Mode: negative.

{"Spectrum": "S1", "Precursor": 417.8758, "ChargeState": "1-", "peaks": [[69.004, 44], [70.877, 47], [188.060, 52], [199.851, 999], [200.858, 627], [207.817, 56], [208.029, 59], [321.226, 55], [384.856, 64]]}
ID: Reads as inorganic or metal-containing ion. Estimated probability 0.80. Retention time: 40.8 min. Collision energy 21.5.

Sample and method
Organism or sample type: Solanum lycopersicum
Mass spectrometer: Thermo Q Exactive Plus Orbitrap
Run details: extract: isopropanol/chloroform/methanol lipid extraction; material: roots; treatment: control (no waterlogging); strain: Moneymaker; method: C30 reversed phase, negative mode; chromatography: Reversed phase; Thermo Accucore C30 (150 x 2.1mm,2.6um)
Dataset: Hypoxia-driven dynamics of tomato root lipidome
